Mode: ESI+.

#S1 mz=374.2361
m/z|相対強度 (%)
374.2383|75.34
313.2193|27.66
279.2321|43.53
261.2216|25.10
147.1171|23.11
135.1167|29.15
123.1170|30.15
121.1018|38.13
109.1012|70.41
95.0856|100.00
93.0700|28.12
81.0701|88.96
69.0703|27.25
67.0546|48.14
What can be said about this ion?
Ranked ion formulas (unconfirmed): C19H36NO4S+ 0.89. The first would be C19H35NO4S as [M+H]+. Under C19H36NO4S+: fragments: 313.2193 C18H33O2S+, 279.2321 C18H31O2+, 261.2216 C18H29O+, 147.1171 C11H15+, 135.1167 C10H15+, 123.1170 C9H15+, 121.1018 C9H13+, 109.1012 C8H13+, 95.0856 C7H11+, 93.0700 C7H9+, 81.0701 C6H9+, 69.0703 C5H9+, 67.0546 C5H7+. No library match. RT = 4.0 min

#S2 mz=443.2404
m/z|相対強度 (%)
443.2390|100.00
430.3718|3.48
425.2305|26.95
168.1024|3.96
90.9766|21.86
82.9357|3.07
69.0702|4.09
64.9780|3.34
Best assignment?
Composition C24H36NaO6+; not identified further. A better scan would help confirm this. RT = 4.0 min

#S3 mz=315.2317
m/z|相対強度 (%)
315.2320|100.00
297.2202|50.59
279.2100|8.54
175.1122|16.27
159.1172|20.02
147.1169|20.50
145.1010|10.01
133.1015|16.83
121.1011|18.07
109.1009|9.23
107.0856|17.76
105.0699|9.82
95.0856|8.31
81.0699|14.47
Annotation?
Composition C21H31O2+; not identified further. Likely class: Steroids and steroid derivatives. RT = 4.0 min.
Fragment ions: 81.0699 = C6H9+; 95.0856 = C7H11+; 105.0699 = C8H9+; 107.0856 = C8H11+; 109.1009 = C8H13+; 121.1011 = C9H13+; 133.1015 = C10H13+; 145.1010 = C11H13+; 147.1169 = C11H15+; 159.1172 = C12H15+; 175.1122 = C12H15O+; 279.2100 = C21H27+; 315.2320 = C21H31O2+ (precursor)
Candidates, with the chance of each: Alfaxalone, CC(=O)C1CCC2C3CCC4CC(O)CCC4(C)C3C(=O)CC12C as [M+H-H2O]+ 30%; 16-Dehydropregnenolone, CC(=O)C1=CCC2C3CC=C4CC(O)CCC4(C)C3CCC12C as [M+H]+ 11%; 21-Hydroxypregnenolone, CC12CCC(O)CC1=CCC1C2CCC2(C)C(C(=O)CO)CCC12 as [M+H-H2O]+ 10%; CC12CC(=O)C3C(CCC4CC(O)CCC43C)C1CCC2=CCO as [M+H-H2O]+ 6%; 3alpha,20alpha,21-Trihydroxy-5beta-pregnane-11-one, CC12CC(=O)C3C(CCC4CC(O)CCC43C)C1CCC2C(O)CO as [M+H-2H2O]+ 6%; something else 37%

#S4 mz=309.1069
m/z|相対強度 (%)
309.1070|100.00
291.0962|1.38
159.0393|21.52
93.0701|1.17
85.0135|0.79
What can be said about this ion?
By mass alone: 93.0701 C7H9+. No confident formula. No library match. RT = 4.0 min

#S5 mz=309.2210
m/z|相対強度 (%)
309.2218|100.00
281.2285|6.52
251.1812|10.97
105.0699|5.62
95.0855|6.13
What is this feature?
Composition C22H29O+; not identified further. Another ion of the same compound would help confirm this. RT = 4.0 min

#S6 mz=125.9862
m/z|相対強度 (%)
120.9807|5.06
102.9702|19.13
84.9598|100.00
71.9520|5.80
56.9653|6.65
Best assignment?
Probably not a sample metabolite as such: calcium adduct ion, CaC3H4NO2+. RT = 4.0 min

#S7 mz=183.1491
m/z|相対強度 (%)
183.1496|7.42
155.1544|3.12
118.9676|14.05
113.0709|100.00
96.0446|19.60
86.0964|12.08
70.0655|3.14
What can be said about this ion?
C10H19N2O+; most likely C10H18N2O as [M+H]+. No structure assigned. RT = 4.0 min.
Fragment ions: 86.0964 = C5H12N+; 96.0446 = C5H6NO+; 113.0709 = C5H9N2O+; 183.1496 = C10H19N2O+ (precursor)

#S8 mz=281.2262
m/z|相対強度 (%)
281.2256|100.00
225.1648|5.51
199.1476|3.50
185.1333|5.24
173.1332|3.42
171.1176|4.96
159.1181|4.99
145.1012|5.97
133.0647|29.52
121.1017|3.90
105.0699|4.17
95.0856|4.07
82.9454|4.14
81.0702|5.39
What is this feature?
Composition C21H29+; not identified further. A better scan would help confirm this. RT = 4.1 min

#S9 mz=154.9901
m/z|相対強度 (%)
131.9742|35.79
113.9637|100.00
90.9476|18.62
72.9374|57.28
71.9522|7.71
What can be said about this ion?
Likely inorganic or metal-containing ion. RT = 4.1 min

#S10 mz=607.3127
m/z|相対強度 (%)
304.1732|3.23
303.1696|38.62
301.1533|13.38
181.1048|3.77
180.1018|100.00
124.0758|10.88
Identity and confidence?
Tentative composition C33H43N4O7+. Likely class: Tetrapyrroles and derivatives. RT = 4.1 min.
Fragment ions: 124.0758 = C7H10NO+; 180.1018 = C10H14NO2+; 303.1696 = C17H23N2O3+

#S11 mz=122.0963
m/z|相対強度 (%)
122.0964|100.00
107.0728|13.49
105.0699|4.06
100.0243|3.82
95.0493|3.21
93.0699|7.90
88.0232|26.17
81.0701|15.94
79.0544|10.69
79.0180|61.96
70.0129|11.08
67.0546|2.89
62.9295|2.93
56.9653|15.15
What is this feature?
C8H12N+; most likely C8H11N as [M+H]+. No structure assigned. RT = 4.1 min

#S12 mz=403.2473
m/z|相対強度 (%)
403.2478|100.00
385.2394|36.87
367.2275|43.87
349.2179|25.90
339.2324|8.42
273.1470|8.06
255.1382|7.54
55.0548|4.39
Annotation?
Tentatively Gamabufotalin, CC12CCC(O)CC1CCC1C2C(O)CC2(C)C(c3ccc(=O)oc3)CCC12O or a related isomer (C24H34O5, [M+H]+). RT = 4.1 min

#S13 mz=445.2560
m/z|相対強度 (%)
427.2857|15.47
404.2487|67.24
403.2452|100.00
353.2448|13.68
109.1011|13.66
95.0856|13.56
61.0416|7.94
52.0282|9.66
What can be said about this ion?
Mass differences fit C2H2O to 403.2452. By mass alone: 109.1011 C8H13+, 95.0856 C7H11+. No confident formula. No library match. RT = 4.2 min

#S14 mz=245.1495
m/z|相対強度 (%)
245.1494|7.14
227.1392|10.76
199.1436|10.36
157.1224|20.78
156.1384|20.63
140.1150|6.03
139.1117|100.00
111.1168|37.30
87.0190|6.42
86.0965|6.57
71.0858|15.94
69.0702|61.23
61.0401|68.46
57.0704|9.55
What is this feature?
Tentatively 2-(carbamoylcarbamoyl)-2-ethyl-3-methylhexanoic acid, CCCC(C)C(CC)(C(=O)O)C(=O)NC(N)=O (C11H20N2O4, [M+H]+). Likely class: Carboxylic acids and derivatives. RT = 4.2 min.
Fragment ions: 57.0704 = C4H9+; 69.0702 = C5H9+; 71.0858 = C5H11+; 86.0965 = C5H12N+; 87.0190 = C2H3N2O2+; 111.1168 = C8H15+; 139.1117 = C9H15O+; 156.1384 = C9H18NO+; 157.1224 = C9H17O2+; 199.1436 = C10H19N2O2+; 227.1392 = C11H19N2O3+; 245.1494 = C11H21N2O4+ (precursor)
Candidates for C11H20N2O4 [M+H]+, with the chance of each: 2-(carbamoylcarbamoyl)-2-ethyl-3-methylhexanoic acid, CCCC(C)C(CC)(C(=O)O)C(=O)NC(N)=O 67%; something else 33%

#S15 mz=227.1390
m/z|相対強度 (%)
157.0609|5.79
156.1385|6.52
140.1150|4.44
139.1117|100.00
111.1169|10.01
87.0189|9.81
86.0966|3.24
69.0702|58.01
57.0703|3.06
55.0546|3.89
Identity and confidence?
Tentatively pentobarbital, CCCC(C)C1(CC)C(=O)NC(=O)NC1=O (C11H18N2O3, [M+H]+). Likely class: Diazines. RT = 4.2 min.
Fragment ions: 69.0702 = C5H9+; 87.0189 = C2H3N2O2+; 111.1169 = C8H15+; 139.1117 = C9H15O+; 156.1385 = C9H18NO+; 157.0609 = C6H9N2O3+
Candidates for C11H18N2O3 [M+H]+, with the chance of each: pentobarbital, CCCC(C)C1(CC)C(=O)NC(=O)NC1=O 66%; Amobarbital, CCC1(CCC(C)C)C(=O)N=C(O)NC1=O 20%; something else 14%

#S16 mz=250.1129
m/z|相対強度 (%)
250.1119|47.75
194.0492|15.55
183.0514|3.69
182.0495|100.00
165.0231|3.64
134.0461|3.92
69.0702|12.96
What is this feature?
Tentatively N-(3-methylbut-2-enyl)-2-methylsulfanyl-7H-purin-6-amine, CSc1nc(NCC=C(C)C)c2[nH]cnc2n1 (C11H15N5S, [M+H]+). RT = 4.2 min.
Fragment ions: 69.0702 = C5H9+; 182.0495 = C6H8N5S+; 194.0492 = C7H8N5S+; 250.1119 = C11H16N5S+ (precursor)
Candidates for C11H15N5S [M+H]+, with the chance of each: N-(3-methylbut-2-enyl)-2-methylsulfanyl-7H-purin-6-amine, CSc1nc(NCC=C(C)C)c2[nH]cnc2n1 62%; something else 38%

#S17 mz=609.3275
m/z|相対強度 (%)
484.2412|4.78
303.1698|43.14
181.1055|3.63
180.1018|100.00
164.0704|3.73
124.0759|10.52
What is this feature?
C33H45N4O7+; most likely C33H44N4O7 as [M+H]+. No structure assigned. Likely class: Tetrapyrroles and derivatives. RT = 4.3 min.
Fragment ions: 124.0759 = C7H10NO+; 180.1018 = C10H14NO2+; 303.1698 = C17H23N2O3+
Candidates for C33H44N4O7 [M+H]+, with the chance of each: CCC1=C(C)C(Cc2[nH]c(Cc3[nH]c(CC4NC(=O)C(C)=C4CCO)c(C)c3CCC(=O)O)c(CCC(=O)O)c2C)NC1=O 30%; CC=C1C(=O)NC(Cc2[nH]c(Cc3[nH]c(=CC4NC(=O)C(C)C4CC)c(=CO)c3CCC(=O)O)c(CCC(=O)O)c2C)C1C 4%; CCC1C(=O)NC(Cc2[nH]c(Cc3[nH]c(C=C4NC(=O)C(C)C4CC)c(C)c3CCC(=O)O)c(CCC(=O)O)c2C)C1=CO 4%; something else 62%

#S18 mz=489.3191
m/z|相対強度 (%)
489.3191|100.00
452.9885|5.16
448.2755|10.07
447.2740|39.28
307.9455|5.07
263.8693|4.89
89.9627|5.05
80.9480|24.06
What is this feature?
Tentative composition C29H45O6+. A better scan would help confirm this. RT = 4.3 min

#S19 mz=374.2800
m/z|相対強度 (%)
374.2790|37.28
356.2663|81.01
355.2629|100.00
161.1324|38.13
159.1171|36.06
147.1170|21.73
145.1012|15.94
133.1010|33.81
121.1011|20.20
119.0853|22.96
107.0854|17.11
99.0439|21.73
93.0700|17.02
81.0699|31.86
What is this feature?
By mass alone: 161.1324 C12H17+, 159.1171 C12H15+, 147.1170 C11H15+, 145.1012 C11H13+, 133.1010 C10H13+, 121.1011 C9H13+, 119.0853 C9H11+, 107.0854 C8H11+, 99.0439 C5H7O2+, 93.0700 C7H9+, 81.0699 C6H9+. No confident formula. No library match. RT = 4.3 min

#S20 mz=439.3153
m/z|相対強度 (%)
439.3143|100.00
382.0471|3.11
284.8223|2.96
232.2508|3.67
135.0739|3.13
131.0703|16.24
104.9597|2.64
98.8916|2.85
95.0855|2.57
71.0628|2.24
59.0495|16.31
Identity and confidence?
By mass alone: 131.0703 C6H11O3+, 95.0855 C7H11+, 59.0495 C3H7O+. No confident formula. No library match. RT = 4.3 min

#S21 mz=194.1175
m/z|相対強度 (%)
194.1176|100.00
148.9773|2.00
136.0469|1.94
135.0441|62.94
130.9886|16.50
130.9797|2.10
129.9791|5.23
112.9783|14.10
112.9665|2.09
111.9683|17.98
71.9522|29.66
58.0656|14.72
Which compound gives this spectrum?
C11H16NO2+; most likely C11H16NO2 as [M]+. No structure assigned. RT = 4.3 min

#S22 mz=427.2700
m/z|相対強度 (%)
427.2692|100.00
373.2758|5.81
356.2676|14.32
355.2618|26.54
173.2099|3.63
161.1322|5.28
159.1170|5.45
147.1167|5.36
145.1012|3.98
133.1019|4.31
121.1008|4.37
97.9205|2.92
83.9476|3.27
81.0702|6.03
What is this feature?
By mass alone: 161.1322 C12H17+, 159.1170 C12H15+, 147.1167 C11H15+, 145.1012 C11H13+, 121.1008 C9H13+, 81.0702 C6H9+. No confident formula. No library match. RT = 4.3 min

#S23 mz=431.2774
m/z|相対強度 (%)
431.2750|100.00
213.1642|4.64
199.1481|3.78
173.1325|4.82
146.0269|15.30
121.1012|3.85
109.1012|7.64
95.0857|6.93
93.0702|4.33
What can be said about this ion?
Tentative composition C24H40NaO5+. Another ion of the same compound would help confirm this. RT = 4.3 min.
Fragment ions: 93.0702 = C7H9+; 95.0857 = C7H11+; 109.1012 = C8H13+; 121.1012 = C9H13+; 173.1325 = C13H17+; 199.1481 = C15H19+; 213.1642 = C16H21+; 431.2750 = C24H40NaO5+ (precursor)

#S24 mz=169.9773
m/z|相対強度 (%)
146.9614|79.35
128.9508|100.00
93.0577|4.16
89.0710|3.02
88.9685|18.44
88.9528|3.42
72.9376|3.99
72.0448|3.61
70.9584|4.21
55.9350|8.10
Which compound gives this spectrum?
Likely inorganic or metal-containing ion. RT = 4.4 min

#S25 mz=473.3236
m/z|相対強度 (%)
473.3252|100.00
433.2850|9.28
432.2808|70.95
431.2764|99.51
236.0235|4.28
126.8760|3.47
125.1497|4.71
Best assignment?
Tentatively CC(C)OC(=O)CCC(C)C1CCC2C3C(O)CC4CC(O)CCC4(C)C3CC(O)C12C or a related isomer (C27H46O5, [M+Na]+). RT = 4.5 min.
Fragment ions: 431.2764 = C24H40NaO5+; 473.3252 = C27H46NaO5+ (precursor)
Candidates for C27H46O5 [M+Na]+, with the chance of each: CC(C)OC(=O)CCC(C)C1CCC2C3C(O)CC4CC(O)CCC4(C)C3CC(O)C12C 21%; CC(C)OC(=O)CCC(C)C1CCC2C3C(O)C(O)C4CC(O)CCC4(C)C3CCC12C 20%; CC(C)OC1CC2CC(O)CCC2(C)C2CC(O)C3(C)C(C(C)CCC(=O)O)CCC3C12 4%; something else 55%

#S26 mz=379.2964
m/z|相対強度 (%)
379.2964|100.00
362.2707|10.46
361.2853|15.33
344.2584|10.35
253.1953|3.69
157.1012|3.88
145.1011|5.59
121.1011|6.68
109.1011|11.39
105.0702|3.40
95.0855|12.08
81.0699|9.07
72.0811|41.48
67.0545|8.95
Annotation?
C22H39N2O3+; most likely C22H38N2O3 as [M+H]+. No structure assigned. RT = 4.5 min.
Fragment ions: 67.0545 = C5H7+; 72.0811 = C4H10N+; 81.0699 = C6H9+; 95.0855 = C7H11+; 105.0702 = C8H9+; 109.1011 = C8H13+; 121.1011 = C9H13+; 145.1011 = C11H13+; 157.1012 = C12H13+; 253.1953 = C19H25+; 344.2584 = C22H34NO2+; 361.2853 = C22H37N2O2+; 379.2964 = C22H39N2O3+ (precursor)

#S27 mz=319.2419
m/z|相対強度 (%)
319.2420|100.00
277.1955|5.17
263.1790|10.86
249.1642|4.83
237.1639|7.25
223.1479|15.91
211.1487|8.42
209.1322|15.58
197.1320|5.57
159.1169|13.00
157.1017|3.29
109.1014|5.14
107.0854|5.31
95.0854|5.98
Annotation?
Tentative composition C24H31+. RT = 4.5 min.
Fragment ions: 95.0854 = C7H11+; 107.0854 = C8H11+; 109.1014 = C8H13+; 157.1017 = C12H13+; 159.1169 = C12H15+; 197.1320 = C15H17+; 209.1322 = C16H17+; 211.1487 = C16H19+; 223.1479 = C17H19+; 237.1639 = C18H21+; 249.1642 = C19H21+; 263.1790 = C20H23+; 277.1955 = C21H25+; 319.2420 = C24H31+ (precursor)

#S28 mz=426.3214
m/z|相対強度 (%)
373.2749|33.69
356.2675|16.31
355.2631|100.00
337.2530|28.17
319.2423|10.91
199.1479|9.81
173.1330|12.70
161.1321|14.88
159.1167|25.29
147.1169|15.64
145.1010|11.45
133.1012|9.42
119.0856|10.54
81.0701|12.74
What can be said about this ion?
[M+NH4]+ of C24H40O5, probably Muricholic acid, CC(CCC(=O)O)C1CCC2C3C(O)C(O)C4CC(O)CCC4(C)C3CCC12C. Likely class: Steroids and steroid derivatives. RT = 4.5 min.
Fragment ions: 81.0701 = C6H9+; 119.0856 = C9H11+; 133.1012 = C10H13+; 145.1010 = C11H13+; 147.1169 = C11H15+; 159.1167 = C12H15+; 161.1321 = C12H17+; 173.1330 = C13H17+; 199.1479 = C15H19+; 337.2530 = C24H33O+; 355.2631 = C24H35O2+; 373.2749 = C24H37O3+
Candidates for C24H40O5 [M+NH4]+, with the chance of each: Muricholic acid, CC(CCC(=O)O)C1CCC2C3C(O)C(O)C4CC(O)CCC4(C)C3CCC12C 73%; CC(CCC(=O)O)C1CCC2C3C(O)CC4CC(O)CCC4(C)C3C(O)CC12C 5%; something else 22%

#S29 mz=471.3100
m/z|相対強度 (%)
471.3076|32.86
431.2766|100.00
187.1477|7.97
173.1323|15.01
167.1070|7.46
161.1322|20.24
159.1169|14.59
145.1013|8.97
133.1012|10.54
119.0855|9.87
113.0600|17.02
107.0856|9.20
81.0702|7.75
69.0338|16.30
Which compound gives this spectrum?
Tentative composition C29H43O5+. RT = 4.5 min

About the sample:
Organism or sample type: Rattus
Acquired on: Q Exactive
Preparation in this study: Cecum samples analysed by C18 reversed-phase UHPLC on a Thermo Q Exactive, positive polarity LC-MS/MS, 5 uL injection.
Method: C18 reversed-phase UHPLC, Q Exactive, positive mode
Material: cecum
Dataset: SEED - Rat Cecum
Repository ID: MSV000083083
